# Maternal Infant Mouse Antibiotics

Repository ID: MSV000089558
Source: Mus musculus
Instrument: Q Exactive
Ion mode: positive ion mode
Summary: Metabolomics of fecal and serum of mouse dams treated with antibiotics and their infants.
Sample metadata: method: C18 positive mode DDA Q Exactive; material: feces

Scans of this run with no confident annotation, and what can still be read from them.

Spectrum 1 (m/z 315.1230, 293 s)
81.0701	5	C6H9+
95.0856	4
105.0337	15	C7H5O+ benzoyl
109.1013	2
121.1013	3
139.1121	2
149.0600	100	C9H9O2+
150.0633	11
279.2325	2
Assignment: [M+H]+ of C18H18O5, probably Diethylene glycol dibenzoate, O=C(OCCOCCOC(=O)c1ccccc1)c1ccccc1. Estimated probability 0.83.
Candidates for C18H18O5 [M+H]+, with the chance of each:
  0.83 Diethylene glycol dibenzoate, O=C(OCCOCCOC(=O)c1ccccc1)c1ccccc1
  0.17 none of these

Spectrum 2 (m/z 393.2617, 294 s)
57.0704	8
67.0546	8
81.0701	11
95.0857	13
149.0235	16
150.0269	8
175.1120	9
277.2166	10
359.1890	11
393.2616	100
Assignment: Small ions: 95.0857 C7H11+, 81.0701 C6H9+, 67.0546 C5H7+, 57.0704 C4H9+. Formula: undetermined. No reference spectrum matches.

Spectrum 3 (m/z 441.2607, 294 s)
69.0703	8	C5H9+
81.0701	6	C6H9+
83.0857	8	C6H11+
85.0286	10	C4H5O2+
97.1013	8	C7H13+
98.9843	43	H4O4P+
155.0106	100	C3H8O5P+
173.0212	16	C3H10O6P+
229.0475	12	C6H14O7P+
299.2584	7	C18H35O3+
Assignment: Tentatively the lipid LPG O-14:1 (C20H41O8P, [M+H]+). Estimated probability 0.63.

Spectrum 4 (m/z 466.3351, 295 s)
75.0267	100	C3H7S+
92.0530	18	C3H10NS+
104.1071	9	C5H14NO+
135.1170	7	C10H15+
174.0950	7	C8H16NOS+
215.1798	8	C16H23+
321.2580	8	C24H33+
339.2687	9	C24H35O+
430.3144	41	C27H44NOS+ (loss of 2 H2O)
431.3177	14
Assignment: [M+H]+ of C27H47NO3S; a weak lead is CSCCNC(=O)CCC(C)C1CCC2C3CCC4CC(O)CCC4(C)C3CC(O)C12C or something close to it. Class: Steroids and steroid derivatives. Estimated probability 0.52.
Candidates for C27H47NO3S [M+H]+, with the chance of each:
  0.43 CSCCNC(=O)CCC(C)C1CCC2C3CCC4CC(O)CCC4(C)C3CC(O)C12C
  0.19 CSCCNC(=O)CCC(C)C1CCC2C3C(O)CC4CC(O)CCC4(C)C3CCC12C
  0.38 none of these

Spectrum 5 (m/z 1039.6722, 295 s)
60.0813	6	C3H10N+
86.0966	19	C5H12N+
104.1071	100	C5H14NO+
105.1104	4
125.0000	6	C2H6O4P+
184.0735	90	C5H15NO4P+
185.0769	4
520.3400	5
Assignment: Ion formula probably C52H101N2O14P2+. Class: Glycerophospholipids. Estimated probability 0.80.

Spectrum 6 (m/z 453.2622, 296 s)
57.0704	22	C4H9+
71.0859	15	C5H11+
81.0702	12	C6H9+
83.0858	10	C6H11+
85.1014	11	C6H13+
95.0857	17	C7H11+
155.0106	14	C3H8O5P+
282.2795	66
299.2585	24	C18H35O3+
313.2741	100	C19H37O3+
Assignment: Ion formula probably C21H42O8P+. Another ion of the same compound would help confirm this. Estimated probability 0.66.

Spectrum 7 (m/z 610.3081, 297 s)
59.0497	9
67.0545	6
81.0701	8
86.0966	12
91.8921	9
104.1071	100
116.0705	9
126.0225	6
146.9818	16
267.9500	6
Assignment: Small ions: 116.0705 C5H10NO2+, 104.1071 C5H14NO+, 86.0966 C5H12N+, 81.0701 C6H9+, 67.0545 C5H7+, 59.0497 C3H7O+. Formula: undetermined. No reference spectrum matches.

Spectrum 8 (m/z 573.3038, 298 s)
57.0704	16	C4H9+
71.0859	12	C5H11+
81.0701	7	C6H9+
83.0857	6	C6H11+
85.1014	7	C6H13+
95.0856	11	C7H11+
98.9843	11	H4O4P+
155.0106	34	C3H8O5P+
313.2741	100	C19H37O3+
314.2774	22
Assignment: Probably LPI 16:0, C25H49O12P, as [M+H]+. Estimated probability 0.78.

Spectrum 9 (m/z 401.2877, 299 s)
71.0859	2	C5H11+
81.0701	2	C6H9+
85.0286	7	C4H5O2+
86.0320	3
95.0857	3	C7H11+
115.0367	42	C3H8NaO3+
119.0856	2	C9H11+
121.1013	2
309.2408	3	C17H34NaO3+ (loss of C3H8O3)
401.2879	100	C20H42NaO6+ (precursor)
Assignment: Ion formula probably C20H42NaO6+. A better scan would help confirm this. Estimated probability 0.72.

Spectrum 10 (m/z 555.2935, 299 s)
57.0704	13	C4H9+
71.0860	15	C5H11+
81.0702	11	C6H9+
95.0857	20	C7H11+
98.9843	25	H4O4P+
104.1071	10
155.0106	100	C3H8O5P+
206.1178	13
313.2741	56	C19H37O3+
314.2778	13
Assignment: Probably LPI 16:0, C25H49O12P, as [M+H-H2O]+. Estimated probability 0.81.

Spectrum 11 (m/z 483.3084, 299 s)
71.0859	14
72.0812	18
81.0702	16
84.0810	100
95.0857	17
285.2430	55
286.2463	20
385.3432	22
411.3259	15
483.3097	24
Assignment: Small ions: 95.0857 C7H11+, 84.0810 C5H10N+, 81.0702 C6H9+, 72.0812 C4H10N+, 71.0859 C5H11+. Formula: undetermined. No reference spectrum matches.

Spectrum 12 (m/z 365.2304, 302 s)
67.0547	1	C5H7+
81.0701	2	C6H9+
91.8910	1
95.0856	2	C7H11+
107.0857	1	C8H11+
109.1013	2	C8H13+
133.1013	1	C10H13+
149.0964	2	C10H13O+
349.2352	3
365.2303	100	C19H34NaO5+ (precursor)
Assignment: Ion formula probably C19H34NaO5+. A better scan would help confirm this. Estimated probability 0.74.

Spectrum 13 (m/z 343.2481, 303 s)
62.0605	100
81.0701	14	C6H9+
95.0857	15	C7H11+
105.0337	70	C7H5O+
121.1014	19
135.1170	12	C10H15+
163.0756	100	C10H11O2+
164.0789	12
293.2114	14	C18H29O3+ (loss of CH6O2)
326.3057	68
Assignment: Likely formula C19H34O5 ([M+H]+, ion C19H35O5+). A better scan would help confirm this. Estimated probability 0.74.

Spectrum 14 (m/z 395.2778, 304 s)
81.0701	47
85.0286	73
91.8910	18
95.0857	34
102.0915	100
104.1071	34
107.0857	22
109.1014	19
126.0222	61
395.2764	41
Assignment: Small ions: 109.1014 C8H13+, 107.0857 C8H11+, 104.1071 C5H14NO+, 102.0915 C5H12NO+, 95.0857 C7H11+, 85.0286 C4H5O2+, 81.0701 C6H9+. Formula: undetermined. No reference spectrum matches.

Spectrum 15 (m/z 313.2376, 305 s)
81.0702	21	C6H9+
93.0700	27	C7H9+
107.0857	23	C8H11+
121.1014	49
133.1014	21	C10H13+
135.1170	21	C10H15+
149.0600	89	C9H9O2+
213.1639	21	C16H21+
231.1748	21	C16H23O+ (loss of C2H10O3)
249.1852	100	C16H25O2+ (loss of C2H8O2)
Assignment: [M+H]+ of C18H32O4; a weak lead is dimethyl (E)-hexadec-7-enedioate, COC(=O)CCCCCC=CCCCCCCCC(=O)OC or something close to it. Estimated probability 0.50.
Candidates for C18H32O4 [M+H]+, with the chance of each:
  0.50 dimethyl (E)-hexadec-7-enedioate, COC(=O)CCCCCC=CCCCCCCCC(=O)OC
  0.50 none of these
